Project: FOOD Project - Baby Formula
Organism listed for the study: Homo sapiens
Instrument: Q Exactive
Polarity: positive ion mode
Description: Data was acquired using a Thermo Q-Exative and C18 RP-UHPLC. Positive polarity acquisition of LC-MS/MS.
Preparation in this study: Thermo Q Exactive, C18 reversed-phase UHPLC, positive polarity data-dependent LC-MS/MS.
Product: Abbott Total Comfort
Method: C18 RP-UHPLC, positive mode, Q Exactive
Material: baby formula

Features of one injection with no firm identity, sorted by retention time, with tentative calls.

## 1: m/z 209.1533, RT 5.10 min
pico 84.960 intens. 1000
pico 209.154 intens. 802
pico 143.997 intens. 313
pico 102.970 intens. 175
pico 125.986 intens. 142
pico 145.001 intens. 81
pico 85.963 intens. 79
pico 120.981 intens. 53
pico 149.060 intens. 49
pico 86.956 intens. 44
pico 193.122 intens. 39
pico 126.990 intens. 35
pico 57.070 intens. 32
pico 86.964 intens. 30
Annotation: Best ion formula, uncertain: C13H21O2+. This spectrum alone may not be enough to confirm it. Much of the strong signal is not assigned to this ion.

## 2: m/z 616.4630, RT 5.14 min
pico 59.050 intens. 1000 C3H7O+
pico 117.091 intens. 390 C6H13O2+
pico 175.133 intens. 177 C9H19O3+
pico 522.124 intens. 43
pico 115.075 intens. 42 C6H11O2+
pico 372.249 intens. 36
pico 57.034 intens. 35
pico 192.842 intens. 35
pico 353.179 intens. 33
pico 225.802 intens. 33
pico 220.855 intens. 31
pico 81.908 intens. 30
Annotation: [M+NH4]+ of C30H62O11, probably PPG (10), CC(O)COC(C)COC(C)COC(C)COC(C)COC(C)COC(C)COC(C)COC(C)COC(C)CO. Class: Organooxygen compounds.
Possible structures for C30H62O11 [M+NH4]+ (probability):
  PPG (10), CC(O)COC(C)COC(C)COC(C)COC(C)COC(C)COC(C)COC(C)COC(C)COC(C)CO: 0.81
  CC(O)COC(C)COC(C)COC(C)COC(C)COCC(C)OCC(C)OCC(C)OCC(C)OCC(C)O: 0.06
  not listed: 0.13

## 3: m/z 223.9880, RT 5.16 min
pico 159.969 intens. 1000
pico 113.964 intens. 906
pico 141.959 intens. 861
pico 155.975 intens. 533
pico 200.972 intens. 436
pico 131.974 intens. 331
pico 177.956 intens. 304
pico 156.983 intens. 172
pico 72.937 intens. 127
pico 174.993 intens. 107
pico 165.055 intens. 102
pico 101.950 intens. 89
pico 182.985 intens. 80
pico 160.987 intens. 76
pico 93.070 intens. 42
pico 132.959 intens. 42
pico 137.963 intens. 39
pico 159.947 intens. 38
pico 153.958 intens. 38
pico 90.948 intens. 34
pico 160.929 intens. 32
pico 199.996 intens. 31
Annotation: Likely inorganic or metal-containing ion.

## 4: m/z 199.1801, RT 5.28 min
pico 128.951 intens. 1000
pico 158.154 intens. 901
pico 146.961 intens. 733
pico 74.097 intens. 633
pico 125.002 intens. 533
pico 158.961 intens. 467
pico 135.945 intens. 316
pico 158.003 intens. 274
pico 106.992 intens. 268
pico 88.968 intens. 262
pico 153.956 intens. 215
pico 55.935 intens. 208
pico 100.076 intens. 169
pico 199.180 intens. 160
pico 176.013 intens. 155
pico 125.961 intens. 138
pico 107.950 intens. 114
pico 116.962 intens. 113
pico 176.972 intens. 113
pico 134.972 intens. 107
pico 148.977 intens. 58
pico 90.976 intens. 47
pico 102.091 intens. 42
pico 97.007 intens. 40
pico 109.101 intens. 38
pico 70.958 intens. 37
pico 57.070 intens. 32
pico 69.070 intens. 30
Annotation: Best ion formula, uncertain: C11H23N2O+. Much of the strong signal is not assigned to this ion.

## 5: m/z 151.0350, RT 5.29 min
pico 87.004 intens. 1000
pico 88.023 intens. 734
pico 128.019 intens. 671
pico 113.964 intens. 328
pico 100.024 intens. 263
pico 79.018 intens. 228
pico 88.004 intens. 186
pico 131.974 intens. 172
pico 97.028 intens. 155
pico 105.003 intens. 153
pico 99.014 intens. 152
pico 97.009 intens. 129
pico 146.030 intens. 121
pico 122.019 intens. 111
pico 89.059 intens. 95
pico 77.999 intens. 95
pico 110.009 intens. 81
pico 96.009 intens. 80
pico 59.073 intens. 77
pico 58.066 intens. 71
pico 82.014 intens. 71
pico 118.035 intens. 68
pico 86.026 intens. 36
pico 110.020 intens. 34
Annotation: Probably not a sample metabolite as such: magnesium adduct ion, MgC5H7N2O2+.

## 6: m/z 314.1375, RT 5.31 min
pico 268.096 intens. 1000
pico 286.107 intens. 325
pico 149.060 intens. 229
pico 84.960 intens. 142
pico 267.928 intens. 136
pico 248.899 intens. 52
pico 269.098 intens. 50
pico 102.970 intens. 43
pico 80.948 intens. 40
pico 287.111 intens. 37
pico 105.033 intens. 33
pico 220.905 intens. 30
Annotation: Precursor loses C2H4 to 286.107, C2H6O to 268.096. Formula candidates: C18H20NO4+ (score 0.44, explains 48%). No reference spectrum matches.

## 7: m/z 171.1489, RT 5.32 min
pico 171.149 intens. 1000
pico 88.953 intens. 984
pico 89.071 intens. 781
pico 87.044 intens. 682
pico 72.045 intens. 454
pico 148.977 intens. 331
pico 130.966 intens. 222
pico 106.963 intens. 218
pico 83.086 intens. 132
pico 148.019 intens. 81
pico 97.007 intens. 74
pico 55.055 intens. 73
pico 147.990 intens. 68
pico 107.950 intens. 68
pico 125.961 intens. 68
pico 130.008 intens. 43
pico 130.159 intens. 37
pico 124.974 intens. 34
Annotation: Likely formula C9H18N2O ([M+H]+, ion C9H19N2O+). Much of the strong signal is not assigned to this ion.

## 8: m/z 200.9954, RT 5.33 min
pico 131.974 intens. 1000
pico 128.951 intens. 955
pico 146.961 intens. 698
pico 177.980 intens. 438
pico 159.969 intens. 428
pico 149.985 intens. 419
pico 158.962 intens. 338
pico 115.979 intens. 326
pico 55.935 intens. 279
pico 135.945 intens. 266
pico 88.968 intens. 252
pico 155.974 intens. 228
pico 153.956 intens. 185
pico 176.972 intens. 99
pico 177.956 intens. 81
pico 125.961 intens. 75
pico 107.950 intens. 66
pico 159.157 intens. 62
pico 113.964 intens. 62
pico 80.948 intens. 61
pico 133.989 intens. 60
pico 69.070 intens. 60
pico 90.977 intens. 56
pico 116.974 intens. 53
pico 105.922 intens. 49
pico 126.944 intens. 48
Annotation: Likely inorganic or metal-containing ion.

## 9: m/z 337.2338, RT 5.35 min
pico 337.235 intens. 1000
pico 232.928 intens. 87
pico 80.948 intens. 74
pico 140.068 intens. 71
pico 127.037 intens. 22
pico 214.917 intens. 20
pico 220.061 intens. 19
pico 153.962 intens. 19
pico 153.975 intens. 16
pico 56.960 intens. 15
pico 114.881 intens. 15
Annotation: Best ion formula, uncertain: C18H34NaO4+. This ion alone may not settle the call.

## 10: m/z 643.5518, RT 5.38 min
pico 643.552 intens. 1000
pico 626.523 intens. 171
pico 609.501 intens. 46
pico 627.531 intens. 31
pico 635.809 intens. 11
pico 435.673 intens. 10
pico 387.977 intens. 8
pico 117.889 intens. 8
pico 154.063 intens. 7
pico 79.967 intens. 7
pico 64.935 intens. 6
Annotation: Likely inorganic or metal-containing ion.

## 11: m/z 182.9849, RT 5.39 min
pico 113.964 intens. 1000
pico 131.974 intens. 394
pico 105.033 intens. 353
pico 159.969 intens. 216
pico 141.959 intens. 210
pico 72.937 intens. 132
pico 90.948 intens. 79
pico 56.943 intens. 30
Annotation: Likely inorganic or metal-containing ion.

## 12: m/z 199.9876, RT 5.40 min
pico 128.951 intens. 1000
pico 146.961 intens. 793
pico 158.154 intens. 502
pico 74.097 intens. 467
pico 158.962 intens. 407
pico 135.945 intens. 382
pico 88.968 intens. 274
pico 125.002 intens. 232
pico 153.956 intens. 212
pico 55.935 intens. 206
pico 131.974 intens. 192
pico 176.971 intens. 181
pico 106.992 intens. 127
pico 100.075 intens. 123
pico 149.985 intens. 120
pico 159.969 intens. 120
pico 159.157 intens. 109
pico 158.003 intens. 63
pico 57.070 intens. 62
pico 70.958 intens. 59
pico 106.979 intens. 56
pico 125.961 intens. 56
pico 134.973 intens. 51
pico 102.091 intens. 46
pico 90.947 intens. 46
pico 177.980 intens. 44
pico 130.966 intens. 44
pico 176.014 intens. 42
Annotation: Likely inorganic or metal-containing ion.

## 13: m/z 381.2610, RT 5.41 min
pico 381.262 intens. 1000 C20H38NaO5+ precursor
pico 171.063 intens. 295 C6H12NaO4+
pico 80.948 intens. 156
pico 173.078 intens. 38 C6H14NaO4+
Annotation: Likely formula C20H38O5 ([M+Na]+, ion C20H38NaO5+). This ion alone may not settle the call.

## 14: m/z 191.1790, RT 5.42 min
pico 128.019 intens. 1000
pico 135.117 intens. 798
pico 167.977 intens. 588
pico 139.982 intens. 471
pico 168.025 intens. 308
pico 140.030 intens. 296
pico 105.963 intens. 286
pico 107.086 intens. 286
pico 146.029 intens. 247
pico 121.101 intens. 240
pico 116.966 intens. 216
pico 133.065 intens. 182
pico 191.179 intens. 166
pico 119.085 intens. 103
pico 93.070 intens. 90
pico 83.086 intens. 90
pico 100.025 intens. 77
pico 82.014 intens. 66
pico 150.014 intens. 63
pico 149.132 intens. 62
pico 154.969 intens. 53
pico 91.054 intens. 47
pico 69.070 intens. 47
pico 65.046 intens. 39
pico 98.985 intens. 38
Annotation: Best ion formula, uncertain: C14H23+. Much of the strong signal is not assigned to this ion.

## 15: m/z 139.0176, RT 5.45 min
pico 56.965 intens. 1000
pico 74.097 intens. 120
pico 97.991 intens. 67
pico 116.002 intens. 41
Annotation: Likely inorganic or metal-containing ion.

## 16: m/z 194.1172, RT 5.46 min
pico 194.117 intens. 1000 C11H16NO2+ precursor
pico 135.044 intens. 499 C8H7O2+ (loss of C3H9N)
pico 58.066 intens. 148 C3H8N+ (loss of C8H8O2)
pico 107.049 intens. 22 C7H7O+ (loss of C4H9NO)
pico 136.047 intens. 18
Annotation: [M]+ of C11H16NO2; best candidate, uncertain: (4-carboxyphenyl)methyl-trimethylazanium, C[N+](C)(C)Cc1ccc(C(=O)O)cc1.
Possible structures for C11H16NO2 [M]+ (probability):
  (4-carboxyphenyl)methyl-trimethylazanium, C[N+](C)(C)Cc1ccc(C(=O)O)cc1: 0.58
  (3-carboxyphenyl)methyl-trimethylazanium, C[N+](C)(C)Cc1cccc(C(=O)O)c1: 0.06
  not listed: 0.36

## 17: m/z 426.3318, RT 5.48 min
pico 154.159 intens. 1000 C10H20N+
pico 267.242 intens. 467 C16H31N2O+ (loss of C7H13NO3)
pico 232.928 intens. 180
pico 295.238 intens. 152 C17H31N2O2+ (loss of C6H13NO2)
pico 285.242 intens. 119 C17H33O3+ (loss of C6H11N3O)
pico 250.939 intens. 56
pico 90.977 intens. 55
pico 80.948 intens. 53
pico 86.096 intens. 39
pico 155.163 intens. 34
pico 397.659 intens. 31
Annotation: Best ion formula, uncertain: C23H44N3O4+.

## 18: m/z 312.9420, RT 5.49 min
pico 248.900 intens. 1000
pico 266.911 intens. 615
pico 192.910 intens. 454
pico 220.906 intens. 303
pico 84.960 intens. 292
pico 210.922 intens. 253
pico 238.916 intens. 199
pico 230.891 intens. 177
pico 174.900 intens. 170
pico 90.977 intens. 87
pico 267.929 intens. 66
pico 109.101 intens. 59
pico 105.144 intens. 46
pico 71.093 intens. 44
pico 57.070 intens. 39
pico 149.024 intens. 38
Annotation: Likely inorganic or metal-containing ion.

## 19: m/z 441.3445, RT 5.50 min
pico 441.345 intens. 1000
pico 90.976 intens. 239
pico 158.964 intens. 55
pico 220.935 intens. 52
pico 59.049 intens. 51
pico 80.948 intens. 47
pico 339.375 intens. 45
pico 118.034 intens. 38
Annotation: The ion is C26H46N2NaO2+. This ion alone may not settle the call.
